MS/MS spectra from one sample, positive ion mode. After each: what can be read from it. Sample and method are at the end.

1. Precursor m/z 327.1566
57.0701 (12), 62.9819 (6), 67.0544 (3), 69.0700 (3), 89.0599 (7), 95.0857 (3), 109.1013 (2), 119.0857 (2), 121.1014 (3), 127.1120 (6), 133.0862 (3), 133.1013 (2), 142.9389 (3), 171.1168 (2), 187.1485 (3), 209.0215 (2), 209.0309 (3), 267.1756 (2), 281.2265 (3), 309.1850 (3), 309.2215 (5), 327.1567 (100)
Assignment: Best ion formula, uncertain: C18H24NaO4+. Confidence 0.61. Eluted at 20.5 min.
Peak assignments: 327.1567 precursor; 187.1485 C14H19+; 171.1168 C13H15+; 133.1013 C10H13+; 127.1120 C8H15O+; 121.1014 C9H13+; 119.0857 C9H11+; 109.1013 C8H13+; 95.0857 C7H11+; 69.0700 C5H9+; 67.0544 C5H7+; 57.0701 C4H9+

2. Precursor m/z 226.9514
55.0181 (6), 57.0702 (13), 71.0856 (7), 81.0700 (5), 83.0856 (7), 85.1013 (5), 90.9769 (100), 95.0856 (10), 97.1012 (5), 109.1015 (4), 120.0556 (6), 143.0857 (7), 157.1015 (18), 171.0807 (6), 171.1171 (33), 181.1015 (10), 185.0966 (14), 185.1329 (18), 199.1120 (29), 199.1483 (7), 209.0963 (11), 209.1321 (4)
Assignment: Likely salt cluster ion: C3HO4F3Na3+. Confidence 0.97. Eluted at 20.2 min.

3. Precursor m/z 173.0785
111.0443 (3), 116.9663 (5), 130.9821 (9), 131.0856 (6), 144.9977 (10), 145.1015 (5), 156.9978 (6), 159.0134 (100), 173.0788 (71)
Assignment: Best ion formula, uncertain: C6H14NaO4+. Another ion of the same compound would help confirm this. Eluted at 20.3 min.

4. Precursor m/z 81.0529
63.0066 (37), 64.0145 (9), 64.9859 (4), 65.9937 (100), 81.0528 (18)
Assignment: Best ion formula, uncertain: C5H6N+. The selected precursor is its M+1 isotope peak. Eluted at 20.1 min.

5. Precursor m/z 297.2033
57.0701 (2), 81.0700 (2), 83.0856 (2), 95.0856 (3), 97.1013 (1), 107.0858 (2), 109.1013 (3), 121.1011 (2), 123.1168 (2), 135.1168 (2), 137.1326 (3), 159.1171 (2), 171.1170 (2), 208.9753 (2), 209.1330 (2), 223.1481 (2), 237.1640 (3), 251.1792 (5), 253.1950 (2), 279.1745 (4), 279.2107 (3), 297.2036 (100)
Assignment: Low-mass fragments fit 97.1013 C7H13+, 95.0856 C7H11+, 83.0856 C6H11+, 81.0700 C6H9+, 57.0701 C4H9+. Formula: undetermined. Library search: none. Eluted at 20.1 min.

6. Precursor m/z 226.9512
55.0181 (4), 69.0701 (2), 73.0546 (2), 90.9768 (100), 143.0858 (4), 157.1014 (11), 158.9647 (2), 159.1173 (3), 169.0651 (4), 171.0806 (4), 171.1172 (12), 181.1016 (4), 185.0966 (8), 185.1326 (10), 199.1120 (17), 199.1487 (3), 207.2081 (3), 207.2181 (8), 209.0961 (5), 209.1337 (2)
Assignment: Likely salt cluster ion: C3HO4F3Na3+. Confidence 0.97. Eluted at 20.4 min.

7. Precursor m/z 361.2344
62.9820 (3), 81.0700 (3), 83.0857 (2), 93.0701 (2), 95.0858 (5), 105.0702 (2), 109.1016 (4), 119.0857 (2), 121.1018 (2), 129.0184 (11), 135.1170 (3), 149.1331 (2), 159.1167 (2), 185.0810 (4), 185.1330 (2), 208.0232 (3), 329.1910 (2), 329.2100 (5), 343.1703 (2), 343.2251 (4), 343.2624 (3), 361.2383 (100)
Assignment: Losses from the precursor: H2O to 343.2251, CH4O to 329.2100. Low-mass fragments fit 159.1167 C12H15+, 149.1331 C11H17+, 135.1170 C10H15+, 129.0184 C5H5O4+, 121.1018 C9H13+, 119.0857 C9H11+, 109.1016 C8H13+, 105.0702 C8H9+, 95.0858 C7H11+, 93.0701 C7H9+, 83.0857 C6H11+, 81.0700 C6H9+. Tentative formulas, best first: C20H34NaO4+ (77% of fragment height). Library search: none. Eluted at 19.9 min.

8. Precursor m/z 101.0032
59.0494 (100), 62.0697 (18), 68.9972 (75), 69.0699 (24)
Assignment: The ion is C2H6NaOS+. Another ion of the same compound would help confirm this. Eluted at 20.0 min.

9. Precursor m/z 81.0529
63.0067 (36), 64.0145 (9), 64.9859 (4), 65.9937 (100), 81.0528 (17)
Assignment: Best ion formula, uncertain: C5H6N+. The selected precursor is its M+1 isotope peak. Eluted at 20.2 min.

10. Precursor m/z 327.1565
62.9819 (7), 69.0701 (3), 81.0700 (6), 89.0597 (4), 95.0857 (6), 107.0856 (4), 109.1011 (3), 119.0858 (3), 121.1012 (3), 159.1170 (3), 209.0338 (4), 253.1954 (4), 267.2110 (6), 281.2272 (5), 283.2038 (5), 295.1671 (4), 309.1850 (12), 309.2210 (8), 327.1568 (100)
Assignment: Best ion formula, uncertain: C18H24NaO4+. Eluted at 20.1 min.

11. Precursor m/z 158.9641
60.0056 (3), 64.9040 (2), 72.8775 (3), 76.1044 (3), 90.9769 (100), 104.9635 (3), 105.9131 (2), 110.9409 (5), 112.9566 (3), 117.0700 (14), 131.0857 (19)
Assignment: Reads as inorganic or metal-containing ion. Confidence 0.80. Eluted at 20.5 min.

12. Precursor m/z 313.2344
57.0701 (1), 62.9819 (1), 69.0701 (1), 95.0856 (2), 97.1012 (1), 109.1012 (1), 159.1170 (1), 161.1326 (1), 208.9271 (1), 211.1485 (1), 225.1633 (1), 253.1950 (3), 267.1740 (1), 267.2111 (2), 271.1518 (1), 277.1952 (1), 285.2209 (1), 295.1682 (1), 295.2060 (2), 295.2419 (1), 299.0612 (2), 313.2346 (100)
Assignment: Best ion formula, uncertain: C16H34NaO4+. Another ion of the same compound would help confirm this. Eluted at 20.0 min.

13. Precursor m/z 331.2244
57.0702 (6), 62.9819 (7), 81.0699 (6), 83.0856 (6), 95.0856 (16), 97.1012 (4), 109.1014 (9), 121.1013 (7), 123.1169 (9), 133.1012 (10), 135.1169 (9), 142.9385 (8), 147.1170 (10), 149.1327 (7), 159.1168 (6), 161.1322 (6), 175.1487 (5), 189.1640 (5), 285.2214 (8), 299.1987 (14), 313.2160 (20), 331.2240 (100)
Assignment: Best ion formula, uncertain: C19H32NaO3+. Confidence 0.57. Eluted at 20.2 min.
Peak assignments: 331.2240 precursor; 299.1987 C18H28NaO2+; 189.1640 C14H21+; 175.1487 C13H19+; 161.1322 C12H17+; 159.1168 C12H15+; 149.1327 C11H17+; 147.1170 C11H15+; 135.1169 C10H15+; 133.1012 C10H13+; 123.1169 C9H15+; 121.1013 C9H13+; 109.1014 C8H13+; 97.1012 C7H13+; 95.0856 C7H11+; 83.0856 C6H11+; 81.0699 C6H9+; 57.0702 C4H9+

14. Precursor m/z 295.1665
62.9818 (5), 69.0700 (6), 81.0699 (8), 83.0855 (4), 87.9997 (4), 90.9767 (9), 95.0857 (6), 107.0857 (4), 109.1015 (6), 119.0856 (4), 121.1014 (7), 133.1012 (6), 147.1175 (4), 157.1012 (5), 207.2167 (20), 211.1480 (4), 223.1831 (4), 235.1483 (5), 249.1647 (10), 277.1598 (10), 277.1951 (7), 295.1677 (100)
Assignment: Best ion formula, uncertain: C18H24NaO2+. May be an in-source fragment. Eluted at 20.3 min.

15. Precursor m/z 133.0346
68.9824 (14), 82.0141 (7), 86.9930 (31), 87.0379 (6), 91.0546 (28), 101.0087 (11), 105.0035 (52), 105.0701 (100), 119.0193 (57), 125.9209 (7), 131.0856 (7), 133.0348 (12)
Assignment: Likely magnesium adduct ion: MgC3H9O4+. Confidence 0.83. Eluted at 20.3 min.

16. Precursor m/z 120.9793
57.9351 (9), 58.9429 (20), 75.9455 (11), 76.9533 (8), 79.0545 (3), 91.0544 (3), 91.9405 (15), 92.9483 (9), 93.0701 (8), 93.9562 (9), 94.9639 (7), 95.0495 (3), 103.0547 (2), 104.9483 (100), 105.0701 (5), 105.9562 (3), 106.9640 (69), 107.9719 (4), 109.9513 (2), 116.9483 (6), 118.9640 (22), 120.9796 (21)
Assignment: Reads as inorganic or metal-containing ion. Confidence 0.80. Eluted at 20.4 min.

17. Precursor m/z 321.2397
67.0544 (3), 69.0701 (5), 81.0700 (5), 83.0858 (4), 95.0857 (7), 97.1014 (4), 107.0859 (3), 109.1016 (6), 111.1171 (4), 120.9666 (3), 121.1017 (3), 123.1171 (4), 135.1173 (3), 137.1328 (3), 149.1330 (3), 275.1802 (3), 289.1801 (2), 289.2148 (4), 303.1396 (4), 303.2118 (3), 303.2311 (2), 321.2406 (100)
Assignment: Best ion formula, uncertain: C18H34NaO3+. The call may need more than this one scan. Confidence 0.60. Eluted at 20.3 min.
Peak assignments: 321.2406 precursor; 289.2148 C17H30NaO2+; 149.1330 C11H17+; 137.1328 C10H17+; 135.1173 C10H15+; 123.1171 C9H15+; 121.1017 C9H13+; 111.1171 C8H15+; 109.1016 C8H13+; 107.0859 C8H11+; 97.1014 C7H13+; 95.0857 C7H11+; 83.0858 C6H11+; 81.0700 C6H9+; 69.0701 C5H9+; 67.0544 C5H7+

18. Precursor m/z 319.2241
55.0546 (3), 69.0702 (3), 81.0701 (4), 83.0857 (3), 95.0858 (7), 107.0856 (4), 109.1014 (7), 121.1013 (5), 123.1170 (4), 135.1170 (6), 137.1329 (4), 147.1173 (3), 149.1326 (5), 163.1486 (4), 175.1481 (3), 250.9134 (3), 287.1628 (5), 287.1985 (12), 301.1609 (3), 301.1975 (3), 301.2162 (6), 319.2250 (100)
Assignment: C18H32NaO3+; most likely C18H32O3 as [M+Na]+. No structure assigned. A better scan would help confirm this. Confidence 0.72. Eluted at 20.2 min.
Peak assignments: 319.2250 precursor; 287.1985 C17H28NaO2+; 175.1481 C13H19+; 163.1486 C12H19+; 149.1326 C11H17+; 147.1173 C11H15+; 137.1329 C10H17+; 135.1170 C10H15+; 123.1170 C9H15+; 121.1013 C9H13+; 109.1014 C8H13+; 107.0856 C8H11+; 95.0858 C7H11+; 83.0857 C6H11+; 81.0701 C6H9+; 69.0702 C5H9+; 55.0546 C4H7+

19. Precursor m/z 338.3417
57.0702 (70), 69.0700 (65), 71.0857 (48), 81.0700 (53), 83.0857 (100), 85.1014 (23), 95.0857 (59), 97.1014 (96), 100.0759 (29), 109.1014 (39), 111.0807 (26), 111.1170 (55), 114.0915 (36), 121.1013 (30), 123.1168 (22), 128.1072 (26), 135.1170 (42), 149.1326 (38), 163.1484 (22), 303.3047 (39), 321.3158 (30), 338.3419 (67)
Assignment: C22H44NO+; most likely C22H43NO as [M+H]+. No structure assigned. Confidence 0.95. Eluted at 20.3 min.
Peak assignments: 338.3419 precursor; 321.3158 C22H41O+; 303.3047 C22H39+; 163.1484 C12H19+; 149.1326 C11H17+; 135.1170 C10H15+; 128.1072 C7H14NO+; 123.1168 C9H15+; 121.1013 C9H13+; 114.0915 C6H12NO+; 111.1170 C8H15+; 111.0807 C7H11O+; 109.1014 C8H13+; 100.0759 C5H10NO+; 97.1014 C7H13+; 95.0857 C7H11+; 85.1014 C6H13+; 83.0857 C6H11+; 81.0700 C6H9+; 71.0857 C5H11+; 69.0700 C5H9+; 57.0702 C4H9+

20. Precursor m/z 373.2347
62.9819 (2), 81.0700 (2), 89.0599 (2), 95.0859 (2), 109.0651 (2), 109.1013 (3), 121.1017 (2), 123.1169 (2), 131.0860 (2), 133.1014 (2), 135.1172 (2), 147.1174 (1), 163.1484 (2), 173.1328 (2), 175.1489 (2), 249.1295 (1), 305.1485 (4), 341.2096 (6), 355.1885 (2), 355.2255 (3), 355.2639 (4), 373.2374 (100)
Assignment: Best ion formula, uncertain: C21H34NaO4+. Confidence 0.83. Eluted at 20.1 min.
Peak assignments: 373.2374 precursor; 355.2255 C21H32NaO3+; 341.2096 C20H30NaO3+; 175.1489 C13H19+; 173.1328 C13H17+; 163.1484 C12H19+; 147.1174 C11H15+; 135.1172 C10H15+; 133.1014 C10H13+; 131.0860 C10H11+; 123.1169 C9H15+; 121.1017 C9H13+; 109.1013 C8H13+; 109.0651 C7H9O+; 95.0859 C7H11+; 81.0700 C6H9+

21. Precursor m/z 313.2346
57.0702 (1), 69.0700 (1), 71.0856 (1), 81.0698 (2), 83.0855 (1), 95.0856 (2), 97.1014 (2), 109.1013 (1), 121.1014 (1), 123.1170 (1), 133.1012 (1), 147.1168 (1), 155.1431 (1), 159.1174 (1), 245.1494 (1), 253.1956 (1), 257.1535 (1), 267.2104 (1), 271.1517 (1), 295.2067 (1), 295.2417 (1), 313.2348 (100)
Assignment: Low-mass fragments fit 109.1013 C8H13+, 97.1014 C7H13+, 95.0856 C7H11+, 83.0855 C6H11+, 81.0698 C6H9+, 71.0856 C5H11+, 69.0700 C5H9+, 57.0702 C4H9+. Formula: undetermined. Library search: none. Eluted at 20.4 min.

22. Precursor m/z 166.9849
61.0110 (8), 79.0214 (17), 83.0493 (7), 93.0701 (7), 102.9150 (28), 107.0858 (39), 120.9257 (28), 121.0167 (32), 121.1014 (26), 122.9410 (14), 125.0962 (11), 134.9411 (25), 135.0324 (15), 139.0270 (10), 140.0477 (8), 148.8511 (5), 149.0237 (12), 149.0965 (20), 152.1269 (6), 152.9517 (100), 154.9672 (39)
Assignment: Reads as inorganic or metal-containing ion. A better scan would help confirm this. Confidence 0.78. Eluted at 20.0 min.

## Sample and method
Acquired on: Q Exactive HF
This injection: material: river surface water; extract: solid-phase extraction (HLB disk), acetonitrile/water 10:90; method: LC-HRMS Q Exactive HF, positive mode; setting: river, Luxembourg monitoring
Data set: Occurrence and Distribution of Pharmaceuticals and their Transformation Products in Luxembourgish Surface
Tags: non-target screening, MetFrag, open source, cheminformatics, transformation products, HRMS
